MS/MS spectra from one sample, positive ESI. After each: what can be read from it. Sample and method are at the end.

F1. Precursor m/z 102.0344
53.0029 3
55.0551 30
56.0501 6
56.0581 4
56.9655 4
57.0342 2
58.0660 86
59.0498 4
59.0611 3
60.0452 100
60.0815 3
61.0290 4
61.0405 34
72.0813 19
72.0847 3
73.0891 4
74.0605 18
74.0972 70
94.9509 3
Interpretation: No annotation. Eluted at 1219 s.

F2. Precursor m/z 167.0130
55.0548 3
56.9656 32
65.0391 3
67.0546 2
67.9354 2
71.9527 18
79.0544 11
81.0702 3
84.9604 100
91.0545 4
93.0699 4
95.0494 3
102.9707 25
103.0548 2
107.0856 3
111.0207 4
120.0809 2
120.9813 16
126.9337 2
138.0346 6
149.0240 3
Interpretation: Probably not a sample metabolite as such: calcium adduct ion, CaC5H7N2O2+. (p = 0.75). Eluted at 1219 s.

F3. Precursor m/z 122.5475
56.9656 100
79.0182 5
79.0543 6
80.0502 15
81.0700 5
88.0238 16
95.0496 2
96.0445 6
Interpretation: Unassigned. Eluted at 1220 s.

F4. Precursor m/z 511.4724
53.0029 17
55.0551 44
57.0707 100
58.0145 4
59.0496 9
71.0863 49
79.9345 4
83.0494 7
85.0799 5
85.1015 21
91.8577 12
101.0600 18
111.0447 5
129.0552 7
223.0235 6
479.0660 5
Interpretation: Ion formula probably C32H63O4+. Likely class: Fatty Acyls. (p = 0.75). Eluted at 1223 s.
Peaks:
  53.0029 C3HO+
  55.0551 C4H7+
  57.0707 C4H9+
  59.0496 C3H7O+
  71.0863 C5H11+
  83.0494 C5H7O+
  85.1015 C6H13+
  101.0600 C5H9O2+
  111.0447 C6H7O2+
  129.0552 C6H9O3+

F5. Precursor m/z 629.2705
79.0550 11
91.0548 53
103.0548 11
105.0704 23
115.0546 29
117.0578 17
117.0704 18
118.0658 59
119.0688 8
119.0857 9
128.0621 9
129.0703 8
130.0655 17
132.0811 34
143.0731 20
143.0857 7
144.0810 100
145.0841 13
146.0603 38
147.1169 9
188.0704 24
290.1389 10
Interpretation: By mass alone: 147.1169 C11H15+, 144.0810 C10H10N+, 143.0857 C11H11+, 132.0811 C9H10N+, 130.0655 C9H8N+, 129.0703 C10H9+, 119.0857 C9H11+, 118.0658 C8H8N+, 117.0704 C9H9+, 115.0546 C9H7+, 105.0704 C8H9+, 103.0548 C8H7+, 91.0548 C7H7+. Often a marker: 130.0655 (indole methylene), 91.0548 (benzyl or tropylium); isomers are possible. Formula candidates: C32H41N2O11+ 0.22. Eluted at 1223 s.

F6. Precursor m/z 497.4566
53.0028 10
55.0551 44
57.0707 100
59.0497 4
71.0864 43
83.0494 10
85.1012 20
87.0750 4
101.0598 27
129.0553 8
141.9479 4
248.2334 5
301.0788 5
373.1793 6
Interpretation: Ion formula probably C31H61O4+. (p = 0.81). Eluted at 1224 s.
Peaks:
  53.0028 C3HO+
  55.0551 C4H7+
  57.0707 C4H9+
  71.0864 C5H11+
  83.0494 C5H7O+
  85.1012 C6H13+
  101.0598 C5H9O2+
  129.0553 C6H9O3+

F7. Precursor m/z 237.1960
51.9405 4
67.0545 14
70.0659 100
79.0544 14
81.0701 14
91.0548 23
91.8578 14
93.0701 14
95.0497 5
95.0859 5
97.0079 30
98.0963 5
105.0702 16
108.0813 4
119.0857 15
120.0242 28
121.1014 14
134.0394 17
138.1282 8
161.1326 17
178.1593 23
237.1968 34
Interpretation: Ion formula probably C14H25N2O+. (p = 0.54). Eluted at 1224 s.
Peaks:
  67.0545 C5H7+
  70.0659 C4H8N+
  79.0544 C6H7+
  81.0701 C6H9+
  91.0548 C7H7+
  93.0701 C7H9+
  95.0497 C6H7O+
  95.0859 C7H11+
  98.0963 C6H12N+
  105.0702 C8H9+
  108.0813 C7H10N+
  119.0857 C9H11+
  121.1014 C9H13+
  138.1282 C9H16N+ (loss of C5H9NO)
  161.1326 C12H17+ (loss of C2H8N2O)
  178.1593 C12H20N+ (loss of C2H5NO)
  237.1968 precursor

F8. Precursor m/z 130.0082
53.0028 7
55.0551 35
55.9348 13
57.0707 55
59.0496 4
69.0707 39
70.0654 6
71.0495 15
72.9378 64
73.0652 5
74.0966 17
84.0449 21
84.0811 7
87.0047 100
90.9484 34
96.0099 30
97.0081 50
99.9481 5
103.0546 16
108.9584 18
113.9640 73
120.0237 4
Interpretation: Not annotated. Eluted at 1226 s.

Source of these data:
Mass spectrometer: Thermo-Fisher Q-Orbitrap MS/MS
Preparation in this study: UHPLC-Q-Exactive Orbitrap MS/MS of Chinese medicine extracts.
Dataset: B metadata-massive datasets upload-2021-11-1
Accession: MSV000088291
